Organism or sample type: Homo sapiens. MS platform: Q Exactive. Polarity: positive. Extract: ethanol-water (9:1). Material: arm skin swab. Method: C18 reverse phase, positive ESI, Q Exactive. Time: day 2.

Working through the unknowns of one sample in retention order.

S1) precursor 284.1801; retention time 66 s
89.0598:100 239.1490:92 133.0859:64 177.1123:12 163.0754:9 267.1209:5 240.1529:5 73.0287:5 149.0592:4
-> Tentatively Hexaethylene glycol, OCCOCCOCCOCCOCCOCCO (C12H26O7, [M+H]+). What was isolated is the M+1 isotope of that ion. Confidence 0.58.

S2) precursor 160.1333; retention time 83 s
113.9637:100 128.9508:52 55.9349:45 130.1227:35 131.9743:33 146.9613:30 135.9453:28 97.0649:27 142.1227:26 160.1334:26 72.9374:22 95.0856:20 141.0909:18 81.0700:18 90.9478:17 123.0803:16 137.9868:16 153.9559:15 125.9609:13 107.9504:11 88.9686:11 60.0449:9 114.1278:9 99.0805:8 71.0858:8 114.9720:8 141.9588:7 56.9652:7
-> The ion is C8H18NO2+. Much of the strong signal is not assigned to this ion.

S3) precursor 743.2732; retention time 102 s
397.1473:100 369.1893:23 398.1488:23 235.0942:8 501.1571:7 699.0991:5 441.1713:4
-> Formula candidates: C32H48NaO18+, score 0.42.

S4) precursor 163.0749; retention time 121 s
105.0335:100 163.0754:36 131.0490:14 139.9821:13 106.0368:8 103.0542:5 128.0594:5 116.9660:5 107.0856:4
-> Best ion formula, uncertain: C10H11O2+. A better scan would help confirm this. Confidence 0.90.
Peak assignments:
- 103.0542 C8H7+ (loss of C2H4O2)
- 105.0335 C7H5O+ (loss of C3H6O)
- 107.0856 C8H11+ (loss of C2O2)
- 131.0490 C9H7O+ (loss of CH4O)
- 163.0754 C10H11O2+ (precursor)
Possible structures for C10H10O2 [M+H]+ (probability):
- Benzoylacetone, CC(=O)CC(=O)c1ccccc1 0.08
- Allyl benzoate, C=CCOC(=O)c1ccccc1 0.05
- not listed 0.87

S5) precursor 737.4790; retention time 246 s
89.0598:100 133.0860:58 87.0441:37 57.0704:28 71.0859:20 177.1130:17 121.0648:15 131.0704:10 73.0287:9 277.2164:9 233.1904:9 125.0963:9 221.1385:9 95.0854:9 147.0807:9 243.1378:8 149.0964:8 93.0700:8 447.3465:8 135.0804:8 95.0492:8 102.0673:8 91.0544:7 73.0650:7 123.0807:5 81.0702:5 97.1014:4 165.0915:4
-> By mass alone: 149.0964 C10H13O+, 125.0963 C8H13O+, 95.0854 C7H11+, 93.0700 C7H9+, 91.0544 C7H7+, 89.0598 C4H9O2+, 87.0441 C4H7O2+, 73.0287 C3H5O2+, 71.0859 C5H11+, 57.0704 C4H9+.

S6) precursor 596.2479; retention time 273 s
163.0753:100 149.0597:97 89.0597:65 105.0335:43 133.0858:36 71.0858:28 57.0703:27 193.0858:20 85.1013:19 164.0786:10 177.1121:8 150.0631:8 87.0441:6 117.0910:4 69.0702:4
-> Ion C32H38NO10+, likely [M+NH4]+ of C32H34O10; structure open. Confidence 0.88.
Peak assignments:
- 57.0703 C4H9+
- 69.0702 C5H9+
- 71.0858 C5H11+
- 85.1013 C6H13+
- 87.0441 C4H7O2+
- 89.0597 C4H9O2+
- 105.0335 C7H5O+
- 117.0910 C6H13O2+
- 133.0858 C6H13O3+
- 149.0597 C9H9O2+
- 163.0753 C10H11O2+
- 177.1121 C8H17O4+
- 193.0858 C11H13O3+

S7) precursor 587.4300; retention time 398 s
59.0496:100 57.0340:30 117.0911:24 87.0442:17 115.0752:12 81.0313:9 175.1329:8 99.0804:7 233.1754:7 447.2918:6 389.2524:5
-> By mass alone: 87.0442 C4H7O2+, 59.0496 C3H7O+, 57.0340 C3H5O+.

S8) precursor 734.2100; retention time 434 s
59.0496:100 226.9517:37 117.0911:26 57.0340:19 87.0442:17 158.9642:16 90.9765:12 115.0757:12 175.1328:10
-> By mass alone: 115.0757 C6H11O2+, 87.0442 C4H7O2+, 59.0496 C3H7O+, 57.0340 C3H5O+.
